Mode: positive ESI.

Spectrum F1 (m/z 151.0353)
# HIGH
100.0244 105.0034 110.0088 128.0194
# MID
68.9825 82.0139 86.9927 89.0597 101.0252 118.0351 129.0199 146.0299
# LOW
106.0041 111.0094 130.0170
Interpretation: Probably not a sample metabolite as such: magnesium adduct ion, MgC5H7N2O2+. RT 5.5 min.

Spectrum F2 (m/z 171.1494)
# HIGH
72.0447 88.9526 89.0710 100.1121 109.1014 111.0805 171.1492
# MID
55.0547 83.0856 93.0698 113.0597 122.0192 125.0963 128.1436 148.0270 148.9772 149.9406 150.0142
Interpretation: Ion formula probably C9H19N2O+. RT 5.4 min.
Annotated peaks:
55.0547 = C4H7+ (loss of C5H12N2O)
72.0447 = C3H6NO+ (loss of C6H13N)
83.0856 = C6H11+ (loss of C3H8N2O)
89.0710 = C3H9N2O+ (loss of C6H10)
93.0698 = C7H9+ (loss of C2H10N2O)
100.1121 = C6H14N+ (loss of C3H5NO)
109.1014 = C8H13+ (loss of CH6N2O)
111.0805 = C7H11O+ (loss of C2H8N2)
125.0963 = C8H13O+ (loss of CH6N2)
128.1436 = C8H18N+ (loss of HNCO)
171.1492 = precursor

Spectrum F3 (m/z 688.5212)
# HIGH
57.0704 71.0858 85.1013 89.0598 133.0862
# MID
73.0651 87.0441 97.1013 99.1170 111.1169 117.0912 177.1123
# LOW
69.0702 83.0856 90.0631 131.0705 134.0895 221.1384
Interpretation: [M+NH4]+ of C34H70O12; a weak lead is CCCCCCCCCCCCOCCOCCOCCOCCOCCOCCOCCOCCOCCOCCOCCO or something close to it. Likely class: Organooxygen compounds. RT 5.6 min.
Annotated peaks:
57.0704 = C4H9+
71.0858 = C5H11+
73.0651 = C4H9O+
85.1013 = C6H13+
87.0441 = C4H7O2+
89.0598 = C4H9O2+
97.1013 = C7H13+
99.1170 = C7H15+
111.1169 = C8H15+
117.0912 = C6H13O2+
133.0862 = C6H13O3+
177.1123 = C8H17O4+
221.1384 = C10H21O5+
Chance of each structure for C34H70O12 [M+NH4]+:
CCCCCCCCCCCCOCCOCCOCCOCCOCCOCCOCCOCCOCCOCCOCCO 0.57
something else 0.43

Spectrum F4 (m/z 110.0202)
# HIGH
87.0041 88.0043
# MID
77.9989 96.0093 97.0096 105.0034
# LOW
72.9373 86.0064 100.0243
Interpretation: Probably not a sample metabolite as such: magnesium adduct ion, MgC2H4N3O+. RT 5.4 min.

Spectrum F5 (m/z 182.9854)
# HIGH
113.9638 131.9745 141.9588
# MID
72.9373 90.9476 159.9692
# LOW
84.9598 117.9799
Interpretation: Likely inorganic or metal-containing ion. RT 5.3 min.

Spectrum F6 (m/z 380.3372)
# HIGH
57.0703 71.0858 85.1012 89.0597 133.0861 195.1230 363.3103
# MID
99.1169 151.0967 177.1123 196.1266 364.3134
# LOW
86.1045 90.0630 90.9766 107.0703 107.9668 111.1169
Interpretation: [M+NH4]+ of C20H42O5; probably 3,6,9,12-Tetraoxatetracosan-1-ol, CCCCCCCCCCCCOCCOCCOCCOCCO or a near isomer. RT 5.7 min.
Annotated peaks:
57.0703 = C4H9+
71.0858 = C5H11+
85.1012 = C6H13+
99.1169 = C7H15+
107.0703 = C4H11O3+
151.0967 = C6H15O4+
195.1230 = C8H19O5+ (loss of C12H27N)
363.3103 = C20H43O5+ (loss of NH3)
Chance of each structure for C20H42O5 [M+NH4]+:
3,6,9,12-Tetraoxatetracosan-1-ol, CCCCCCCCCCCCOCCOCCOCCOCCO 0.78
2-[2-[2-[2-(5-methylundecoxy)ethoxy]ethoxy]ethoxy]ethanol, CCCCCCC(C)CCCCOCCOCCOCCOCCO 0.05
something else 0.17

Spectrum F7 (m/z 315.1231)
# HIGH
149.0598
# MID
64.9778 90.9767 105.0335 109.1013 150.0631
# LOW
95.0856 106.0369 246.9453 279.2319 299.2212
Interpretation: Likely Diethylene glycol dibenzoate, O=C(OCCOCCOC(=O)c1ccccc1)c1ccccc1 (C18H18O5, [M+H]+). RT 5.4 min.
Annotated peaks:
105.0335 = C7H5O+ benzoyl
109.1013 = C8H13+
149.0598 = C9H9O2+ (loss of C9H10O3)
Chance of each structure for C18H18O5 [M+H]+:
Diethylene glycol dibenzoate, O=C(OCCOCCOC(=O)c1ccccc1)c1ccccc1 0.80
something else 0.20

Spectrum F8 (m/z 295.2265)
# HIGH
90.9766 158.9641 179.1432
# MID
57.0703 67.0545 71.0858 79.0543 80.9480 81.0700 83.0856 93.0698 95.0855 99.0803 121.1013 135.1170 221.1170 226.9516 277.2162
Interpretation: Ion C18H31O3+, likely [M+H]+ of C18H30O3; structure open. Some main peaks are unassigned, so the spectrum may be mixed. RT 5.5 min.

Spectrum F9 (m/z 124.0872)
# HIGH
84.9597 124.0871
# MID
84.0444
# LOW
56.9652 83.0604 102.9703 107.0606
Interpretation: Ion formula probably C6H10N3+. The call may need more than this one scan. RT 5.3 min.

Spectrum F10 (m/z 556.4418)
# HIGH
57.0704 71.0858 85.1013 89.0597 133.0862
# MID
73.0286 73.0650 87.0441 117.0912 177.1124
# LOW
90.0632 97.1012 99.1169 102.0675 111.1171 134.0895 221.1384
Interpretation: [M+NH4]+ of C28H58O9; probably Octaethylene glycol monododecyl ether, CCCCCCCCCCCCOCCOCCOCCOCCOCCOCCOCCOCCO or a near isomer. Likely class: Organooxygen compounds. RT 5.7 min.
Annotated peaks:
57.0704 = C4H9+
71.0858 = C5H11+
73.0286 = C3H5O2+
73.0650 = C4H9O+
85.1013 = C6H13+
87.0441 = C4H7O2+
89.0597 = C4H9O2+
111.1171 = C8H15+
117.0912 = C6H13O2+
133.0862 = C6H13O3+
177.1124 = C8H17O4+
Chance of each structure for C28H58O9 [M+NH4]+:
Octaethylene glycol monododecyl ether, CCCCCCCCCCCCOCCOCCOCCOCCOCCOCCOCCOCCO 0.74
something else 0.26

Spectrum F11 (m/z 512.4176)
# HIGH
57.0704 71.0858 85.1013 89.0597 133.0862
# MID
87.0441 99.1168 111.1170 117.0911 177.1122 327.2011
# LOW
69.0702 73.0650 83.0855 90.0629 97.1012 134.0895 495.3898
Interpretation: [M+NH4]+ of C26H54O8; a weak lead is Dodecylheptaglycol, CCCCCCCCCCCCOCCOCCOCCOCCOCCOCCOCCO or something close to it. RT 5.6 min.
Annotated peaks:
57.0704 = C4H9+
69.0702 = C5H9+
71.0858 = C5H11+
73.0650 = C4H9O+
85.1013 = C6H13+
87.0441 = C4H7O2+
89.0597 = C4H9O2+
99.1168 = C7H15+
111.1170 = C8H15+
117.0911 = C6H13O2+
133.0862 = C6H13O3+
177.1122 = C8H17O4+
327.2011 = C14H31O8+ (loss of C12H27N)
Chance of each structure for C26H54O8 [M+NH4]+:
Dodecylheptaglycol, CCCCCCCCCCCCOCCOCCOCCOCCOCCOCCOCCO 0.54
something else 0.46

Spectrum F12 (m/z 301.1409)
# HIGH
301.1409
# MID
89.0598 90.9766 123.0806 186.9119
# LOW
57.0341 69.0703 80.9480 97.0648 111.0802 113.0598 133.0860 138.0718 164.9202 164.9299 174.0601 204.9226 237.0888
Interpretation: Ion formula probably C16H22NaO4+. A better scan would help confirm this. RT 5.8 min.

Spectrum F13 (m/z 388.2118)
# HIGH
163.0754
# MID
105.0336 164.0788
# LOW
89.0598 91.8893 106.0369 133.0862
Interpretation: Ion formula probably C22H30NO5+. RT 5.7 min.
Annotated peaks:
105.0336 = C7H5O+
163.0754 = C10H11O2+

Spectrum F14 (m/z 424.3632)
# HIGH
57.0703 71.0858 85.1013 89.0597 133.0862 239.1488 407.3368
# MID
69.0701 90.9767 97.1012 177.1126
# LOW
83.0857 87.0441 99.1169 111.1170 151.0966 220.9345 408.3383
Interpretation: [M+NH4]+ of C22H46O6; a weak lead is Laureth-5, CCCCCCCCCCCCOCCOCCOCCOCCOCCO or something close to it. RT 5.7 min.
Annotated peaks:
57.0703 = C4H9+
69.0701 = C5H9+
71.0858 = C5H11+
85.1013 = C6H13+
97.1012 = C7H13+
99.1169 = C7H15+
111.1170 = C8H15+
151.0966 = C6H15O4+
239.1488 = C10H23O6+ (loss of C12H27N)
407.3368 = C22H47O6+ (loss of NH3)
Chance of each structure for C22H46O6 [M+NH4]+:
Laureth-5, CCCCCCCCCCCCOCCOCCOCCOCCOCCO 0.69
CCCCCC(C)CCCCCOCCOCCOCCOCCOCCO 0.07
CCCCCCCCC(C)CCOCCOCCOCCOCCOCCO 0.06
CCCCCCC(C)CCCCOCCOCCOCCOCCOCCO 0.03
something else 0.15

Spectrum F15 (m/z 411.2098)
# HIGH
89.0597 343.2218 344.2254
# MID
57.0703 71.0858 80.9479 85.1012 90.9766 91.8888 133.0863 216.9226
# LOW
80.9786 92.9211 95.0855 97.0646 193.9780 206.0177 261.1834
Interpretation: Low-mass fragments fit 133.0863 C6H13O3+, 89.0597 C4H9O2+, 85.1012 C6H13+, 71.0858 C5H11+, 57.0703 C4H9+. No formula scored well. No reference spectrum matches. RT 5.8 min.

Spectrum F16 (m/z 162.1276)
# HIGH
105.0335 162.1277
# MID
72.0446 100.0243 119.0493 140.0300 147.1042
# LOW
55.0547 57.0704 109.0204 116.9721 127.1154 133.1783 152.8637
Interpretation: Low-mass fragments fit 57.0704 C4H9+, 55.0547 C4H7+. No formula scored well. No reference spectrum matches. RT 5.3 min.

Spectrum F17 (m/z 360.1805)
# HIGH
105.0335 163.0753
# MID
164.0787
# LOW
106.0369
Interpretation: Tentatively Di(propylene glycol) dibenzoate, CC(COCC(C)OC(=O)c1ccccc1)OC(=O)c1ccccc1 (C20H22O5, [M+NH4]+). RT 5.6 min.
Annotated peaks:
105.0335 = C7H5O+
163.0753 = C10H11O2+ (loss of C10H15NO3)
Chance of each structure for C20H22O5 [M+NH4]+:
Di(propylene glycol) dibenzoate, CC(COCC(C)OC(=O)c1ccccc1)OC(=O)c1ccccc1 0.63
2-(2-benzoyloxypropoxy)propyl benzoate, CC(COC(=O)c1ccccc1)OCC(C)OC(=O)c1ccccc1 0.14
2-(1-benzoyloxypropan-2-yloxy)propyl benzoate, CC(COC(=O)c1ccccc1)OC(C)COC(=O)c1ccccc1 0.06
3-(3-benzoyloxypropoxy)propyl benzoate, O=C(OCCCOCCCOC(=O)c1ccccc1)c1ccccc1 0.04
something else 0.13

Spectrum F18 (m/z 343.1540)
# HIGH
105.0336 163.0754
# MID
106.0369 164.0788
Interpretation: Tentatively Di(propylene glycol) dibenzoate, CC(COCC(C)OC(=O)c1ccccc1)OC(=O)c1ccccc1 (C20H22O5, [M+H]+). Likely class: Benzene and substituted derivatives. RT 5.7 min.
Annotated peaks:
105.0336 = C7H5O+
163.0754 = C10H11O2+ (loss of C10H12O3)
Chance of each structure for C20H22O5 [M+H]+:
Di(propylene glycol) dibenzoate, CC(COCC(C)OC(=O)c1ccccc1)OC(=O)c1ccccc1 0.61
2-(2-benzoyloxypropoxy)propyl benzoate, CC(COC(=O)c1ccccc1)OCC(C)OC(=O)c1ccccc1 0.11
3-(3-benzoyloxypropoxy)propyl benzoate, O=C(OCCCOCCCOC(=O)c1ccccc1)c1ccccc1 0.10
2-(1-benzoyloxypropan-2-yloxy)propyl benzoate, CC(COC(=O)c1ccccc1)OC(C)COC(=O)c1ccccc1 0.09
something else 0.09

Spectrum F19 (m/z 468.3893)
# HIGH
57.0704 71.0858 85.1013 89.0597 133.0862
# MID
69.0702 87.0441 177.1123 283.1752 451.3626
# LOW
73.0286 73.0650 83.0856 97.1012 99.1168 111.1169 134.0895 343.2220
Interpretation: [M+NH4]+ of C24H50O7; a weak lead is Hexaethylene glycol monododecyl ether, CCCCCCCCCCCCOCCOCCOCCOCCOCCOCCO or something close to it. Likely class: Organooxygen compounds. RT 5.7 min.
Annotated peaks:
57.0704 = C4H9+
69.0702 = C5H9+
71.0858 = C5H11+
85.1013 = C6H13+
87.0441 = C4H7O2+
97.1012 = C7H13+
111.1169 = C8H15+
283.1752 = C12H27O7+ (loss of C12H27N)
451.3626 = C24H51O7+ (loss of NH3)
Chance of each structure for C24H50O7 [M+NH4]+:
Hexaethylene glycol monododecyl ether, CCCCCCCCCCCCOCCOCCOCCOCCOCCOCCO 0.57
something else 0.43

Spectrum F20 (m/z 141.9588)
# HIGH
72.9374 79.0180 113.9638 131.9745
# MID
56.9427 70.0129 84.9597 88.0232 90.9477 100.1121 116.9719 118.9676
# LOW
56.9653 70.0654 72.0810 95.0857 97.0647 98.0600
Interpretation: Likely inorganic or metal-containing ion. RT 5.5 min.

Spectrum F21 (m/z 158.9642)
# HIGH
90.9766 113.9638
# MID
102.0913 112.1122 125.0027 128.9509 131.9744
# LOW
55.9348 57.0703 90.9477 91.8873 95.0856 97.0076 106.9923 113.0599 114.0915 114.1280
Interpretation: Likely inorganic or metal-containing ion. A better scan would help confirm this. RT 5.3 min.

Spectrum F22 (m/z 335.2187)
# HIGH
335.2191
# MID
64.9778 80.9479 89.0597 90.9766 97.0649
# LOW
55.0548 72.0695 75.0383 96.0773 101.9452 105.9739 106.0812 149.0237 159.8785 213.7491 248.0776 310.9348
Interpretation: Ion formula probably C18H32NaO4+. Another ion of the same compound would help confirm this. RT 5.6 min.

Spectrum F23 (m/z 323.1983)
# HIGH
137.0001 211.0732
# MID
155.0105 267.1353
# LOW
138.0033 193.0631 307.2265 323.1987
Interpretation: Likely butyl 3-dibutoxyphosphorylpropanoate, CCCCOC(=O)CCP(=O)(OCCCC)OCCCC (C15H31O5P, [M+H]+). RT 5.3 min.
Annotated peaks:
137.0001 = C3H6O4P+ (loss of C12H26O)
155.0105 = C3H8O5P+ (loss of C12H24)
193.0631 = C7H14O4P+ (loss of C8H18O)
211.0732 = C7H16O5P+ (loss of C8H16)
267.1353 = C11H24O5P+ (loss of C4H8)
323.1987 = precursor
Chance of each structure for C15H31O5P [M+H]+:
butyl 3-dibutoxyphosphorylpropanoate, CCCCOC(=O)CCP(=O)(OCCCC)OCCCC 0.72
something else 0.28

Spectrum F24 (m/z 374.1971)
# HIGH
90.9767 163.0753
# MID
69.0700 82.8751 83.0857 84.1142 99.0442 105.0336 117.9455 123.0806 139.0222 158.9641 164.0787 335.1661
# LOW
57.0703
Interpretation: Ion C21H28NO5+, likely [M+NH4]+ of C21H24O5; structure open. Likely class: Benzene and substituted derivatives. RT 5.7 min.
Annotated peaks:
57.0703 = C4H9+
69.0700 = C5H9+
83.0857 = C6H11+
99.0442 = C5H7O2+
105.0336 = C7H5O+
123.0806 = C8H11O+
163.0753 = C10H11O2+
Chance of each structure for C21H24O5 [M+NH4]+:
CC(COC(C)C(C)OC(=O)c1ccccc1)OC(=O)c1ccccc1 (in silico) 0.16
something else 0.84

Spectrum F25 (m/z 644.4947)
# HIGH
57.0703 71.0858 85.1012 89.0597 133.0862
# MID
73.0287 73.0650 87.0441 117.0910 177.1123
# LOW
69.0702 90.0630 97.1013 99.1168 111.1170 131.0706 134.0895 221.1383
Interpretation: [M+NH4]+ of C32H66O11; a weak lead is CCCCCCCCCCCCOCCOCCOCCOCCOCCOCCOCCOCCOCCOCCO or something close to it. Likely class: Organooxygen compounds. RT 5.6 min.
Annotated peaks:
57.0703 = C4H9+
71.0858 = C5H11+
73.0287 = C3H5O2+
73.0650 = C4H9O+
85.1012 = C6H13+
87.0441 = C4H7O2+
89.0597 = C4H9O2+
99.1168 = C7H15+
111.1170 = C8H15+
117.0910 = C6H13O2+
133.0862 = C6H13O3+
177.1123 = C8H17O4+
Chance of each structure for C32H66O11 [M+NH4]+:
CCCCCCCCCCCCOCCOCCOCCOCCOCCOCCOCCOCCOCCOCCO 0.54
something else 0.46
